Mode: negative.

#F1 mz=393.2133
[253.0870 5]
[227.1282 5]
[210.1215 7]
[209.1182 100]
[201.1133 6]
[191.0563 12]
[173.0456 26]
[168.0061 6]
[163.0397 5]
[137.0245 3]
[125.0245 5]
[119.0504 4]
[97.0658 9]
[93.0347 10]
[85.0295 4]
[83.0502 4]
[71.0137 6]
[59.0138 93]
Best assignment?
By mass alone: 97.0658 C6H9O-, 93.0347 C6H5O-, 71.0137 C3H3O2-, 59.0138 C2H3O2-. Energy setting: 27.5.

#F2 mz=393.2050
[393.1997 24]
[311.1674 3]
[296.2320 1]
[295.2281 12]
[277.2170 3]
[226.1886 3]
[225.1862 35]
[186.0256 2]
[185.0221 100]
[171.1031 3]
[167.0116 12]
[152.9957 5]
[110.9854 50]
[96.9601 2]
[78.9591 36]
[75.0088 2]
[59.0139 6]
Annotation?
Mass differences fit H3PO4 to 295.2281. Candidate ion formulas, none certain: C18H34O7P- (score 0.89, explains 79%). The first would be C18H35O7P as [M-H]-. Assuming C18H34O7P-: peaks explained: 295.2281 C18H31O3-, 225.1862 C14H25O2-, 185.0221 C4H10O6P-, 167.0116 C4H8O5P-, 152.9957 C3H6O5P-, 110.9854 CH4O4P-, 78.9591 O3P-, 59.0139 C2H3O2-. Energy setting: 27.5.

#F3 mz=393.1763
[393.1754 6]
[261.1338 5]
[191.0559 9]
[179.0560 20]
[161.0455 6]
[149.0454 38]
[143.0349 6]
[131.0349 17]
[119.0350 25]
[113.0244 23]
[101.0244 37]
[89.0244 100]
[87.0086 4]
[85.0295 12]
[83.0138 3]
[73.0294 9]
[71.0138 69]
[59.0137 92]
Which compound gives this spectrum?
C17H29O10-; most likely C17H30O10 as [M-H]-. No structure assigned. Likely class: Fatty Acyls. Energy setting: 27.5.
Possible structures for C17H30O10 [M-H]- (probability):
  CCC=CCCOC1OC(COC2OCC(O)(CO)C2O)C(O)C(O)C1O: 23%
  other: 77%
Annotated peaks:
  59.0137: C2H3O2-
  71.0138: C3H3O2-
  73.0294: C3H5O2-
  85.0295: C4H5O2-
  87.0086: C3H3O3-
  89.0244: C3H5O3-
  101.0244: C4H5O3-
  113.0244: C5H5O3-
  119.0350: C4H7O4-
  131.0349: C5H7O4-
  143.0349: C6H7O4-
  149.0454: C5H9O5-
  161.0455: C6H9O5-
  179.0560: C6H11O6-
  191.0559: C7H11O6-
  393.1754: C17H29O10- (precursor)

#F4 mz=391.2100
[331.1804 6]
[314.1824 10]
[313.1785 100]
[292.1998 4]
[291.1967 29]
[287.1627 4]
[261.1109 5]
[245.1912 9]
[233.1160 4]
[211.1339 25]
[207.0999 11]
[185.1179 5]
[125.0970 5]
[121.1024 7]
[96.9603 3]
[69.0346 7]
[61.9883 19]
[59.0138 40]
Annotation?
By mass alone: 121.1024 C9H13-, 69.0346 C4H5O-, 59.0138 C2H3O2-. Energy setting: 27.5.

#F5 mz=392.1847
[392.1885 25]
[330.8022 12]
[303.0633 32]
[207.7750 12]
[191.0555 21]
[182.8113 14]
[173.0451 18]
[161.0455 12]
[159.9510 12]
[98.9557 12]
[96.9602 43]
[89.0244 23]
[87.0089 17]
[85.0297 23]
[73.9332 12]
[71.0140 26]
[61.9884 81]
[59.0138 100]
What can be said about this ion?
By mass alone: 89.0244 C3H5O3-, 87.0089 C3H3O3-, 85.0297 C4H5O2-, 71.0140 C3H3O2-, 59.0138 C2H3O2-. Commonly read as 89.0244 (lactate), though other structures fit. Energy setting: 27.5.

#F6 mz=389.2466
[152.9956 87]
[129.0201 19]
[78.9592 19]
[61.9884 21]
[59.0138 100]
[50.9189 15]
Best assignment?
By mass alone: 129.0201 C5H5O4-, 59.0138 C2H3O2-. Energy setting: 27.5.

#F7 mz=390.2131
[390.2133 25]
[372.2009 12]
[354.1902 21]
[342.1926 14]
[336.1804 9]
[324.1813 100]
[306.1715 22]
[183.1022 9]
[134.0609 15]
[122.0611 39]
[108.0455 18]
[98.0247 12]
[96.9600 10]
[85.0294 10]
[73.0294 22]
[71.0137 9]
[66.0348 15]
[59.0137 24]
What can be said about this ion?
Best ion formula, uncertain: C18H32NO8-. Energy setting: 27.5.
Annotated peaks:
  59.0137: C2H3O2-
  66.0348: C4H4N-
  71.0137: C3H3O2-
  73.0294: C3H5O2-
  85.0294: C4H5O2-
  98.0247: C4H4NO2-
  108.0455: C6H6NO-
  122.0611: C7H8NO-
  134.0609: C8H8NO-
  183.1022: C10H15O3-
  306.1715: C17H24NO4-
  342.1926: C17H28NO6-
  390.2133: C18H32NO8- (precursor)

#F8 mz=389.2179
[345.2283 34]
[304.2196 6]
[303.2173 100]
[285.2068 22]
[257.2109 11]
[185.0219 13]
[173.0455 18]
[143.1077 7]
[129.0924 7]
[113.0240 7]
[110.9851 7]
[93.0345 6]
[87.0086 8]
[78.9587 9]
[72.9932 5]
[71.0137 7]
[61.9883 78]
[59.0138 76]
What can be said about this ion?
Composition C19H33O8-; not identified further. Energy setting: 27.5.

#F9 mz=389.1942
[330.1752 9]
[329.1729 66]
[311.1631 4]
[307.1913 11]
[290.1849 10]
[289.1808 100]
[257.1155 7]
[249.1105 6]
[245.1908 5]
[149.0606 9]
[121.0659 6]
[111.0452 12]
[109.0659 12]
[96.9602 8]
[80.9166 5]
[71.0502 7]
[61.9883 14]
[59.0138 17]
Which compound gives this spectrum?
Mass differences fit C2H4O2 to 329.1729. By mass alone: 121.0659 C8H9O-, 111.0452 C6H7O2-, 109.0659 C7H9O-, 71.0502 C4H7O-, 59.0138 C2H3O2-. Energy setting: 27.5.

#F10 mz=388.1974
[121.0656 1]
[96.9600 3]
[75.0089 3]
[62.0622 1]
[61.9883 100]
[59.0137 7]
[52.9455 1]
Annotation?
By mass alone: 59.0137 C2H3O2-. Candidate ion formulas, none certain: C18H30NO8- (score 0.85, explains 74%). Energy setting: 27.5.

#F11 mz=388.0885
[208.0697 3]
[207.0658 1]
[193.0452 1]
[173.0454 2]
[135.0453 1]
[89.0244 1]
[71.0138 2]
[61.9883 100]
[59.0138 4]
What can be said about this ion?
Best ion formula, uncertain: C15H18NO11-. Energy setting: 27.5.
Annotated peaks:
  59.0138: C2H3O2-

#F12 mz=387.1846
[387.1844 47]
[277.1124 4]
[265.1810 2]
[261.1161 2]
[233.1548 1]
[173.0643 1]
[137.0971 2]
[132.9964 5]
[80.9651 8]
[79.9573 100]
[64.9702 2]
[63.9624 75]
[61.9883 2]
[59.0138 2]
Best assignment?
Candidate ion formulas, none certain: C19H31O6S- (score 0.89, explains 92%). The first would be C19H32O6S as [M-H]-. Assuming C19H31O6S-: main product ions: 277.1124 C12H21O5S-, 132.9964 C4H5O3S-, 80.9651 HO3S-. Energy setting: 27.5.

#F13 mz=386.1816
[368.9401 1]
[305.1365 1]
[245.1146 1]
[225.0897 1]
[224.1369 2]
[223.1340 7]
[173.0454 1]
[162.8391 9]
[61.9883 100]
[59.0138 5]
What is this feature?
Candidate ion formulas, none certain: C18H28NO8- (score 0.80, explains 61%). Assuming C18H28NO8-: fragment formulas: 223.1340 C13H19O3-, 59.0138 C2H3O2-. Energy setting: 27.5.

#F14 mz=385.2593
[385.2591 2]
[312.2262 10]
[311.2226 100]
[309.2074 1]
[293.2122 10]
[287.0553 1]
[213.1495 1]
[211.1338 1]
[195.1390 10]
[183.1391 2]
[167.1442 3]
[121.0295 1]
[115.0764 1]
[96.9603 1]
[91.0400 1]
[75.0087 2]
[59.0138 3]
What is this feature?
Composition C21H37O6-; not identified further. Energy setting: 27.5.

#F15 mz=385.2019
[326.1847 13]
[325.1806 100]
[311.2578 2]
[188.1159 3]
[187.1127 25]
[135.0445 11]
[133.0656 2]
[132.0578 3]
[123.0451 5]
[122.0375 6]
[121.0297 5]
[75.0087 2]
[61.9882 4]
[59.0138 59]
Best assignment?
Composition C23H29O5-; not identified further. Energy setting: 27.5.

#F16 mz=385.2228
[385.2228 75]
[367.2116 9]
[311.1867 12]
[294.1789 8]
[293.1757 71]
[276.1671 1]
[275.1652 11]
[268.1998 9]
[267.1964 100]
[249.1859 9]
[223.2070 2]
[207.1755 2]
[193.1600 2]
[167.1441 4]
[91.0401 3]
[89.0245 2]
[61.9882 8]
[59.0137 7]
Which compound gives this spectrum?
Composition C20H33O7-; not identified further. Energy setting: 27.5.

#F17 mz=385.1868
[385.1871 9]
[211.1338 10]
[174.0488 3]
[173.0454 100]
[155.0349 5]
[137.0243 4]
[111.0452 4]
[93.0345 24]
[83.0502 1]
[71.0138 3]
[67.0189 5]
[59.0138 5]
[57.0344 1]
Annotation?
Best ion formula, uncertain: C19H29O8-. Energy setting: 27.5.
Annotated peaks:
  59.0138: C2H3O2-
  67.0189: C4H3O-
  93.0345: C6H5O-
  111.0452: C6H7O2-
  137.0243: C7H5O3-
  155.0349: C7H7O4-
  173.0454: C7H9O5-
  211.1338: C12H19O3-
  385.1871: C19H29O8- (precursor)

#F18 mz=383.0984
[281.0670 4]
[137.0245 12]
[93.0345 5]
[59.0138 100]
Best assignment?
C17H19O10-; most likely C17H20O10 as [M-H]-. No structure assigned. Energy setting: 27.5.
Annotated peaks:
  59.0138: C2H3O2-
  93.0345: C6H5O-
  137.0245: C7H5O3-
  281.0670: C13H13O7-

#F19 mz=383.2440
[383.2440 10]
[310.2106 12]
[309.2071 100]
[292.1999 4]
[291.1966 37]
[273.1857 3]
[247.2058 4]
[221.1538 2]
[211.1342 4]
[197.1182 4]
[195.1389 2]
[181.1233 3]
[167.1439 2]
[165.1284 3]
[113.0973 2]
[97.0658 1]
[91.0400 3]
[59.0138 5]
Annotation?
Composition C21H35O6-; not identified further. Energy setting: 27.5.

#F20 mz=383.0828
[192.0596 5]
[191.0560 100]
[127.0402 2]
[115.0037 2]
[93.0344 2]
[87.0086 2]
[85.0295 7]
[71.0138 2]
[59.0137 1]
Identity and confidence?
Best ion formula, uncertain: C13H19O13-. Energy setting: 27.5.
Annotated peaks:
  85.0295: C4H5O2-
  191.0560: C7H11O6-

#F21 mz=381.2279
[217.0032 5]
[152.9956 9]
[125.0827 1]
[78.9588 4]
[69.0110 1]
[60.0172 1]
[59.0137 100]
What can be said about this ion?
By mass alone: 59.0137 C2H3O2-. Candidate ion formulas, none certain: C21H33O6- (score 0.71, explains 49%). The first would be C21H34O6 as [M-H]-. Energy setting: 27.5.

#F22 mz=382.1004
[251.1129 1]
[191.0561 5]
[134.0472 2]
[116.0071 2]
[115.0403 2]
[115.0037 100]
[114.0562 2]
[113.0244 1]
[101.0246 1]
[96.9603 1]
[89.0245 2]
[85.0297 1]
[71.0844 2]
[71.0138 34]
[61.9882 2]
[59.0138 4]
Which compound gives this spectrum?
By mass alone: 115.0037 C4H3O4-, 71.0138 C3H3O2-. Energy setting: 27.5.

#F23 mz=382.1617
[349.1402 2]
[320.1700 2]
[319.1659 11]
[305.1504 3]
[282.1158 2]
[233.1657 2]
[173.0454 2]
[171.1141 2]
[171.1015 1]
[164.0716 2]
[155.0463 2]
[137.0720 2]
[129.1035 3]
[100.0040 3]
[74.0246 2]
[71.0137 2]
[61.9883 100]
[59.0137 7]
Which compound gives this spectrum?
By mass alone: 59.0137 C2H3O2-. Candidate ion formulas, none certain: C17H24N3O7- (score 0.50, explains 64%). Energy setting: 27.5.

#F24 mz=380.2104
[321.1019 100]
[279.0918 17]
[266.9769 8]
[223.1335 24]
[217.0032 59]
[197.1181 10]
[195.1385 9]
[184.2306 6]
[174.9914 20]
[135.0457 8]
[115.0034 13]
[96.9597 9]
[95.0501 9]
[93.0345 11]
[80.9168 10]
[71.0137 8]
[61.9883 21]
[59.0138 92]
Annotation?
By mass alone: 95.0501 C6H7O-, 93.0345 C6H5O-, 71.0137 C3H3O2-, 59.0138 C2H3O2-. Energy setting: 27.5.

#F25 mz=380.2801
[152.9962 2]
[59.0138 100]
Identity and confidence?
Best ion formula, uncertain: C22H38NO4-. Energy setting: 27.5.
Annotated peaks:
  59.0138: C2H3O2-

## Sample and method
Organism listed for the study: Broussonetia papyrifera
Acquired on: Q Exactive
Dataset: Reference metabolome of Broussonetia papyrifera, several tissues, redundant spectra removed
